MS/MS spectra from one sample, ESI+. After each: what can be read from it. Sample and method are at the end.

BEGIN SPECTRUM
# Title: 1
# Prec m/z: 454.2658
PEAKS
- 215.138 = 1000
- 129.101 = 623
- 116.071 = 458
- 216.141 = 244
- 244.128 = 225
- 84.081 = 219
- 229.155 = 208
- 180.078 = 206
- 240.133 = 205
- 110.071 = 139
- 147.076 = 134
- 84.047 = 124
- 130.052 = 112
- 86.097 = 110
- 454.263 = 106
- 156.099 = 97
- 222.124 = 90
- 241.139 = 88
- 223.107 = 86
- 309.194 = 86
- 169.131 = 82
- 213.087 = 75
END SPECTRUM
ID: Fragments with one fitting formula: 116.071 C5H10NO2+, 86.097 C5H12N+, 84.081 C5H10N+. RT 2.6 min.

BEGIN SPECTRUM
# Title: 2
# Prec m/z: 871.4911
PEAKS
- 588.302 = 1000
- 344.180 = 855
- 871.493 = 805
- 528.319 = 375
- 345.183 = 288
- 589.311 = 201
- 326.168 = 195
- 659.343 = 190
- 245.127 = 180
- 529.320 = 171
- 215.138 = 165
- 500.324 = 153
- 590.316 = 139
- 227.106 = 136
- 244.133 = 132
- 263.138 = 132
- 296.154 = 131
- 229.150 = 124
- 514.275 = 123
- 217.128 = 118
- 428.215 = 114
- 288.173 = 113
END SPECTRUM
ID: Best ion formula, uncertain: C43H67N8O11+. Estimated probability 0.76. RT 4.2 min.
Peak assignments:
215.138: C10H19N2O3+
217.128: C8H17N4O3+
227.106: C15H15O2+
244.133: C15H18NO2+
245.127: C14H17N2O2+
263.138: C14H19N2O3+
288.173: C21H22N+
871.493: C43H67N8O11+ precursor

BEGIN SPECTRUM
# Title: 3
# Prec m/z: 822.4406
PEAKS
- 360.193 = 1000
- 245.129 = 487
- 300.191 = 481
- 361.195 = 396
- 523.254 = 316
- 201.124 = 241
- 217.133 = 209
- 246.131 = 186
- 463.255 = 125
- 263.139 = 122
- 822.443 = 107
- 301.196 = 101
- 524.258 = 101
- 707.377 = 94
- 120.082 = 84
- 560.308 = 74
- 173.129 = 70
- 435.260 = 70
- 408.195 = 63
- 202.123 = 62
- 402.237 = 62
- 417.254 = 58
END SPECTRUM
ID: C42H60N7O10+; most likely C42H59N7O10 as [M+H]+. No structure assigned. Likely class: Carboxylic acids and derivatives. Estimated probability 0.88. RT 4.3 min.
Possible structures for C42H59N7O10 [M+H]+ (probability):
CC(C)CC(NC(=O)C(N)CO)C(=O)NC(C(=O)NC(Cc1ccc(O)cc1)C(=O)N1CCCC1C(=O)NC(Cc1ccccc1)C(=O)N1CCCC1C(=O)O)C(C)C (in silico) (0.11)
CCC(C)C(NC(=O)C(N)CO)C(=O)NC(C(=O)NC(Cc1ccc(O)cc1)C(=O)N1CCCC1C(=O)NC(Cc1ccccc1)C(=O)N1CCCC1C(=O)O)C(C)C (in silico) (0.04)
something else (0.85)
Peak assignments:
120.082: C8H10N+
173.129: C8H17N2O2+
201.124: C9H17N2O3+
202.123: C13H16NO+
217.133: C13H17N2O+
245.129: C14H17N2O2+
263.139: C14H19N2O3+
822.443: C42H60N7O10+ precursor

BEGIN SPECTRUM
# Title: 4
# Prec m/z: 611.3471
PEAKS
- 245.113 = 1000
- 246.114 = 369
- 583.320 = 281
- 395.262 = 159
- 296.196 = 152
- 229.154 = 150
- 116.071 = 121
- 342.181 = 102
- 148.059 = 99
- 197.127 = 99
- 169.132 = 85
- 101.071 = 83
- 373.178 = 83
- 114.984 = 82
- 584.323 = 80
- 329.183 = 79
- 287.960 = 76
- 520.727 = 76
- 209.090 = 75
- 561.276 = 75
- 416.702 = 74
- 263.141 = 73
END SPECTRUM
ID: Fragments with one fitting formula: 116.071 C5H10NO2+, 101.071 C4H9N2O+. RT 4.4 min.

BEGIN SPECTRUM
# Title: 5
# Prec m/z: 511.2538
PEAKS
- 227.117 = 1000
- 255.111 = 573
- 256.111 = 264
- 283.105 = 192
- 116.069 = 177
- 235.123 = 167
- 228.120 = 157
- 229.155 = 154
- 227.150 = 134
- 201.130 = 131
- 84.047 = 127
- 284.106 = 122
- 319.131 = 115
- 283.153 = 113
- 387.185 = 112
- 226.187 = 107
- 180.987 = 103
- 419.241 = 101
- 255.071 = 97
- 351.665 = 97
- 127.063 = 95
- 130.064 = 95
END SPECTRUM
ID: C27H35N4O6+; most likely C27H34N4O6 as [M+H]+. No structure assigned. This scan alone may not settle the call. Estimated probability 0.88. RT 4.7 min.
Peak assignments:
130.064: C9H8N+
227.117: C14H15N2O+
227.150: C10H19N4O2+
229.155: C11H21N2O3+
235.123: C16H15N2+
255.071: C9H11N4O5+
255.111: C15H15N2O2+
256.111: C19H14N+
319.131: C21H19O3+

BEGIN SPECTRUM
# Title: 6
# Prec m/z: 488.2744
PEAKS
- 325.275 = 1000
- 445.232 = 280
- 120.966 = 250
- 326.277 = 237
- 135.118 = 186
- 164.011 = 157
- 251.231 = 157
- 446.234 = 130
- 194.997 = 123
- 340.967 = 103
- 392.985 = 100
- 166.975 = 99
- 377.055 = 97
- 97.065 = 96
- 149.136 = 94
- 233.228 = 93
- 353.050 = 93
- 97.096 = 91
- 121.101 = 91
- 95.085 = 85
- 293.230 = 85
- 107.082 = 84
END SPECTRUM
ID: Probably LPE 17:1, C22H44NO7P, as [M+Na]+. Estimated probability 0.74. RT 6.5 min.
Peak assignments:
95.085: C7H11+
97.065: C6H9O+
121.101: C9H13+
135.118: C10H15+
325.275: C20H37O3+
445.232: C20H39NaO7P+ loss of C2H5N

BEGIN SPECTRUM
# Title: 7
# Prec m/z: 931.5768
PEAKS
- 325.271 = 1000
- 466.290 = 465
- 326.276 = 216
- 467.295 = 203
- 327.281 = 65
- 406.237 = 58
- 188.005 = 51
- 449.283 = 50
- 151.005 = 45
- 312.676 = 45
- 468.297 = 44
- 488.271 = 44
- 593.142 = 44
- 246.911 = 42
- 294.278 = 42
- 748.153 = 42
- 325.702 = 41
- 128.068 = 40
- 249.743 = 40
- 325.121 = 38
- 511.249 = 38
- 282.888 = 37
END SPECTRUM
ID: Probably LPE 17:1, C22H44NO7P, as [2M+H]+. Another ion of the same compound would help confirm this. Estimated probability 0.79. RT 6.5 min.
Peak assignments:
188.005: C2H6NO9+
294.278: C19H36NO+
325.271: C20H37O3+

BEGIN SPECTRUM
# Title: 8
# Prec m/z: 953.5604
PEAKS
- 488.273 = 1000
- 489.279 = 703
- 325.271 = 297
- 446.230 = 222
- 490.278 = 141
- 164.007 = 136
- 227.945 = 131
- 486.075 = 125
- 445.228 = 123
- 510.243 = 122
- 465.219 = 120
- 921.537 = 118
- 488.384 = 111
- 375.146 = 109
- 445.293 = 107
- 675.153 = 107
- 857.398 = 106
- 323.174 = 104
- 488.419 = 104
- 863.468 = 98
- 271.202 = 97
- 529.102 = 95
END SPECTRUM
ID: Tentatively the lipid LPE 17:1 (C22H44NO7P, [2M+Na]+). Another ion of the same compound would help confirm this. Estimated probability 0.68. RT 6.5 min.
Peak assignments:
164.007: C2H8NNaO4P+
227.945: C3H4NO7P2+
921.537: C43H84N2NaO13P2+ loss of CH4O

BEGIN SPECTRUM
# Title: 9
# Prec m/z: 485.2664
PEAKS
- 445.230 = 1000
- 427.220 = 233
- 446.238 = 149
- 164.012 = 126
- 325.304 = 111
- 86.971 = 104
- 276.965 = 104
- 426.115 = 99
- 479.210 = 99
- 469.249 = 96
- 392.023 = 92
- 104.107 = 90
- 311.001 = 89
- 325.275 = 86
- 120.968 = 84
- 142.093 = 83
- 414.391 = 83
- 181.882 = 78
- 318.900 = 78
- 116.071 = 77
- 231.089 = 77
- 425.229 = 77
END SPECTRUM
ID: Fragments with one fitting formula: 116.071 C5H10NO2+, 104.107 C5H14NO+. RT 6.6 min.

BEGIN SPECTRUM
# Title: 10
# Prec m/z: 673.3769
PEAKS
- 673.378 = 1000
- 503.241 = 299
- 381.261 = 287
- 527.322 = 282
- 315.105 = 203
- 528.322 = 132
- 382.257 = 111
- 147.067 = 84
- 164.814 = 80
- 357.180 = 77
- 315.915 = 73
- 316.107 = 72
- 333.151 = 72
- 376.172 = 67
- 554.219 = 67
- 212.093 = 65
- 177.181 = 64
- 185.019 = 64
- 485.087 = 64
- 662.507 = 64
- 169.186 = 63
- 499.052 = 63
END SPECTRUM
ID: C32H58NaO13+; most likely C32H58O13 as [M+Na]+. No structure assigned. Estimated probability 0.76. RT 6.9 min.
Possible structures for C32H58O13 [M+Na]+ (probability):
Rha-Rha-C10-C10, CCCCCCCC(CC(=O)O)OC(=O)CC(CCCCCCC)OC1OC(C)C(O)C(O)C1OC1OC(C)C(O)C(O)C1O (0.39)
CCCCCCCC(CC(=O)O)OC(=O)CC(CCCCCCC)OC1OC(C)C(O)C(OC2OC(C)C(O)C(O)C2O)C1O (0.07)
CCCCCC(C)C(CC(=O)O)OC(=O)CC(OC1OC(C)C(O)C(O)C1OC1OC(C)C(O)C(O)C1O)C(C)CCCCC (0.06)
CC1OC(OC2C(OCCCCCCCCCC(=O)OCCCCCCCCCC(=O)O)OC(C)C(O)C2O)C(O)C(O)C1O (0.04)
something else (0.44)
Peak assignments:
503.241: C22H40NaO11+
673.378: C32H58NaO13+ precursor

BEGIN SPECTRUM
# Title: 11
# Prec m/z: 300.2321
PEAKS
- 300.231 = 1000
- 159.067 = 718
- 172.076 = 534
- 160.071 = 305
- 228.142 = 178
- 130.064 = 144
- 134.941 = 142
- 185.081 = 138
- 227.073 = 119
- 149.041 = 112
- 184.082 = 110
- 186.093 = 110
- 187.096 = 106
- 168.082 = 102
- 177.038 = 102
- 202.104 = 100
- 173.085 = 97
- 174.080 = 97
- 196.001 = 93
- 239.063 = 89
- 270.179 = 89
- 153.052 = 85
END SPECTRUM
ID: C20H30NO+; most likely C20H29NO as [M+H]+. No structure assigned. RT 7.1 min.

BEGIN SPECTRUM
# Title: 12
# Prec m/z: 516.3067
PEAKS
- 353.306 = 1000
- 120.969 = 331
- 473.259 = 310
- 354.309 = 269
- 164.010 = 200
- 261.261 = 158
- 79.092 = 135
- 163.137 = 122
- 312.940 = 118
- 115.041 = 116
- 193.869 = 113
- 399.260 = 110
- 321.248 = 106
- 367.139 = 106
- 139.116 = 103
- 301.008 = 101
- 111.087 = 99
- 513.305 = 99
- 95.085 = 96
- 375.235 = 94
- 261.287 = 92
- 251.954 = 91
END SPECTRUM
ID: Best ion formula, uncertain: C24H48NNaO7P+. Likely class: Glycerophospholipids. Estimated probability 0.57. RT 7.1 min.
Possible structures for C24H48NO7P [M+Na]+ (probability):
CCCCCCCCC=CCCCCCCCC(=O)OCC(COP(=O)(O)OCCN)OC (0.22)
CCCCCCCCC1CC1CCCCCCCC(=O)OCC(O)COP(=O)(O)OCCN (0.03)
something else (0.75)
Peak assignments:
95.085: C7H11+
120.969: C2H2O4P+
353.306: C22H41O3+
473.259: C22H43NaO7P+ loss of C2H5N

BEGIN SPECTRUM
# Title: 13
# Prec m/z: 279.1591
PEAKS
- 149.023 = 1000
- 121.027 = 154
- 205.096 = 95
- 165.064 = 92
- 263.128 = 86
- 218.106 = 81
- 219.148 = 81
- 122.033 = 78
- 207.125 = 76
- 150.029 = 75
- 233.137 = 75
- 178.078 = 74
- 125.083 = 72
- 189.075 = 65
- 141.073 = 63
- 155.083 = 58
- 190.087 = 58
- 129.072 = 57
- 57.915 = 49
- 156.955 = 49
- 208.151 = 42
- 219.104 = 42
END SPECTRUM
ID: C16H23O4+; most likely C16H22O4 as [M+H]+. No structure assigned. Likely class: Benzene and substituted derivatives. Estimated probability 0.84. RT 7.4 min.
Possible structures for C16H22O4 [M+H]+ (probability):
Dibutyl phthalate, CCCCOC(=O)c1ccccc1C(=O)OCCCC (0.23)
Diisobutyl phthalate, CC(C)COC(=O)c1ccccc1C(=O)OCC(C)C (0.03)
something else (0.74)
Peak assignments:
121.027: C7H5O2+
149.023: C8H5O3+
263.128: C15H19O4+ loss of CH4

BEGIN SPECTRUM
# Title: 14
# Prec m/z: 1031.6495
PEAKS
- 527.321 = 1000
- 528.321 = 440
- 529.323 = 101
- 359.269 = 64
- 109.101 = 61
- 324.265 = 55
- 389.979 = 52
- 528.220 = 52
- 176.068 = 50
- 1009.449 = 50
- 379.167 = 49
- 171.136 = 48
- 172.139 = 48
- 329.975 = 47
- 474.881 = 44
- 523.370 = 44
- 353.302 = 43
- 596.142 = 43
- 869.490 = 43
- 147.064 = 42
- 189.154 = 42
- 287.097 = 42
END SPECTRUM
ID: Best ion formula, uncertain: C52H96NaO18+. This scan alone may not settle the call. Much of the strong signal is not assigned to this ion. RT 7.4 min.

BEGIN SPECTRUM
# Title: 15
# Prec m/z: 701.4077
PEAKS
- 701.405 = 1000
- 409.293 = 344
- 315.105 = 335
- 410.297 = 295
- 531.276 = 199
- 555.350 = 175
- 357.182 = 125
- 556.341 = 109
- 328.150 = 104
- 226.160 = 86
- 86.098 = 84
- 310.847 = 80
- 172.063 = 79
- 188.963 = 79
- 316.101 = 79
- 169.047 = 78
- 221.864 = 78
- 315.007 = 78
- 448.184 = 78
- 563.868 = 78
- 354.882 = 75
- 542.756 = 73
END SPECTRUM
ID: Best ion formula, uncertain: C34H62NaO13+. Estimated probability 0.58. RT 7.6 min.
Possible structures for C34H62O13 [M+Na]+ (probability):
CCCCCCCCC(CC(=O)O)OC(=O)CC(CCCCCCCC)OC1OC(C)C(O)C(O)C1OC1OC(C)C(O)C(O)C1O (0.07)
CCCCCCCCCC(CC(=O)O)OC(=O)CC(CCCCCCC)OC1OC(C)C(O)C(O)C1OC1OC(C)C(O)C(O)C1O (0.07)
CCCCCCCCCC(CC(=O)O)OC(=O)CC(CCCCCCC)OC1OC(C)C(O)C(OC2OC(C)C(O)C(O)C2O)C1O (0.04)
CCCCCCCC(C)(CC(=O)O)OC(=O)CC(C)(CCCCCCC)OC1OC(C)C(O)C(O)C1OC1OC(C)C(O)C(O)C1O (0.04)
something else (0.78)
Peak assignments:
169.047: C6H10NaO4+
188.963: C3H2NaO8+
701.405: C34H62NaO13+ precursor

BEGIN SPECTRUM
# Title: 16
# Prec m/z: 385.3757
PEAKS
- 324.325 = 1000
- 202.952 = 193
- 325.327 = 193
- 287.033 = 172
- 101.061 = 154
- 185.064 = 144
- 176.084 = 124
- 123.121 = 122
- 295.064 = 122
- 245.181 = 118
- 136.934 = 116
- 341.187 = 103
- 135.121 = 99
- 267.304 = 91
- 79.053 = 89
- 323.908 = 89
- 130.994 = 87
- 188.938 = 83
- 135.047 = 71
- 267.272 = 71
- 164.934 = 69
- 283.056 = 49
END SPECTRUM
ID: Best ion formula, uncertain: C23H49N2O2+. This scan alone may not settle the call. RT 7.8 min.

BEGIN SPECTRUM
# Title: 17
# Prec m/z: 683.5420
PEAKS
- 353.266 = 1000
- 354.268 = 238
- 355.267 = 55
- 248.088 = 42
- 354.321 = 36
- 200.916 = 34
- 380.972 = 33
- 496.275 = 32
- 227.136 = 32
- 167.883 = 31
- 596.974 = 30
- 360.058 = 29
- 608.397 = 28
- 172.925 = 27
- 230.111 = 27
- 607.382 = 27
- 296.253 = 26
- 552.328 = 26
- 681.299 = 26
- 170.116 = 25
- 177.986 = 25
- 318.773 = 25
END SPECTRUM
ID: Composition C38H76NaO8+; not identified further. This scan alone may not settle the call. Estimated probability 0.93. RT 8.4 min.

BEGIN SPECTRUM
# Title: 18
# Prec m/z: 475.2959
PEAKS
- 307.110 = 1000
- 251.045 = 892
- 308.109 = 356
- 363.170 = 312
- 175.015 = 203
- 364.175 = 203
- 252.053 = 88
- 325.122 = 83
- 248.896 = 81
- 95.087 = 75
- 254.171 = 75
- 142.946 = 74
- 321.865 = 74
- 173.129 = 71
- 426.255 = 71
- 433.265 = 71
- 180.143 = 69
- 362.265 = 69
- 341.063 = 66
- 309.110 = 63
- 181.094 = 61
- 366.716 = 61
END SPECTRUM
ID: Best ion formula, uncertain: C28H44O4P+. Likely class: Organic phosphoric acids and derivatives. Estimated probability 0.80. RT 8.5 min.
Possible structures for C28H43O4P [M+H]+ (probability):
CC(C)(C)CC(C)(C)c1ccc(OP(=O)(O)Oc2ccc(C(C)(C)CC(C)(C)C)cc2)cc1 (0.22)
bis(4-tert-butylphenyl) 2-ethylhexyl phosphate, CCCCC(CC)COP(=O)(Oc1ccc(C(C)(C)C)cc1)Oc1ccc(C(C)(C)C)cc1 (0.09)
bis(2,4-ditert-butylphenyl) hydrogen phosphate, CC(C)(C)c1ccc(OP(=O)(O)Oc2ccc(C(C)(C)C)cc2C(C)(C)C)c(C(C)(C)C)c1 (0.07)
CC(C)(C)CC(C)(C)c1ccccc1OP(=O)(O)Oc1ccccc1C(C)(C)CC(C)(C)C (0.03)
something else (0.59)
Peak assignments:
175.015: C6H8O4P+
251.045: C12H12O4P+
307.110: C16H20O4P+
363.170: C20H28O4P+

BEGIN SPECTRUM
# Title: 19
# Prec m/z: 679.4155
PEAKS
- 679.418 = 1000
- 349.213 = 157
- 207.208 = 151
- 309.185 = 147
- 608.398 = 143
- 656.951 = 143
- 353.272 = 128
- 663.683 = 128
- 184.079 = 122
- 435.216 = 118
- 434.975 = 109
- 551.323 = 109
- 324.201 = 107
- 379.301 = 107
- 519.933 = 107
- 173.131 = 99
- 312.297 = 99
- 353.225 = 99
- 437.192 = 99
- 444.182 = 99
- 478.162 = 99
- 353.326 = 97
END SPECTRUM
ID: Best ion formula, uncertain: C39H60NaO8+. Another ion of the same compound would help confirm this. RT 8.5 min.

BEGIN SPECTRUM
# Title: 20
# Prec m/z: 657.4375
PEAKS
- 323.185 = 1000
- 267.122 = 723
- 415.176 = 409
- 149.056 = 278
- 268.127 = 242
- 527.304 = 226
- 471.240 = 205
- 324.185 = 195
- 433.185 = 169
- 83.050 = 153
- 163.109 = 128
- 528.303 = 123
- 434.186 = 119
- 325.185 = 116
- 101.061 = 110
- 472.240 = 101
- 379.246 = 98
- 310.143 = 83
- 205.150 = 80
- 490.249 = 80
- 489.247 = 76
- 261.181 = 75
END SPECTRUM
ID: C39H61O8+; most likely C39H60O8 as [M+H]+. No structure assigned. Estimated probability 0.74. RT 8.5 min.
Possible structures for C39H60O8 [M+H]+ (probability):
CC(C)(C)c1cc(CCC(=O)OCC(CO)(CO)COC(=O)CCc2cc(C(C)(C)C)c(O)c(C(C)(C)C)c2)cc(C(C)(C)C)c1O (0.43)
CC(C)(C)c1cc(CCC(=O)OCC(C)(COC(=O)CCc2cc(C(C)(C)C)c(O)c(C(C)(C)C)c2)C(O)O)cc(C(C)(C)C)c1O (0.06)
something else (0.51)
Peak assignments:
101.061: C5H9O2+
267.122: C14H19O5+
323.185: C18H27O5+
325.185: C14H29O8+
379.246: C22H35O5+
415.176: C23H27O7+
433.185: C23H29O8+
471.240: C27H35O7+
489.247: C27H37O8+

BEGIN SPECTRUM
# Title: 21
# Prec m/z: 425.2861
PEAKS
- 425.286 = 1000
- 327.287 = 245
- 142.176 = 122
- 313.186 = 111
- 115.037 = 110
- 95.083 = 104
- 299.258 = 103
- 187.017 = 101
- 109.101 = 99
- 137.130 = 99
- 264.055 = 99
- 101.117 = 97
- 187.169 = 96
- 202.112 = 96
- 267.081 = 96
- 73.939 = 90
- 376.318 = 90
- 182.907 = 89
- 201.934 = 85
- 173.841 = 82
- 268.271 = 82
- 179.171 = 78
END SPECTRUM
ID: Best ion formula, uncertain: C22H42NaO6+. This scan alone may not settle the call. RT 8.6 min.

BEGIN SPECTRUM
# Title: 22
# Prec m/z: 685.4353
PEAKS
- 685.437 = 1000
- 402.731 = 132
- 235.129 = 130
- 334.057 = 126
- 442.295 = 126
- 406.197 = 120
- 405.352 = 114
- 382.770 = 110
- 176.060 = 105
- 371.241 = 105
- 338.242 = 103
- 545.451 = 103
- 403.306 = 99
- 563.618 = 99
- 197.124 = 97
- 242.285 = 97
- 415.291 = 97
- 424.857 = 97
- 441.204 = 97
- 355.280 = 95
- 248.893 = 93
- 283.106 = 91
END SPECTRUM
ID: Composition C42H63NaO4P+; not identified further. Another ion of the same compound would help confirm this. RT 8.8 min.

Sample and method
Organism listed for the study: Homo sapiens
Instrument: maXis
Study design: Clinical bacterial isolates from cystic fibrosis patients were grown on Todd Hewitt agar and profiled by LC-MS. Runs include isolates of several species plus blanks and mixed controls.
Preparation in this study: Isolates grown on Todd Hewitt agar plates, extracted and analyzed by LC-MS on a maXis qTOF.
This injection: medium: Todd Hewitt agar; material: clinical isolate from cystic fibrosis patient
Study: CF Strains Todd Hewitt Agar
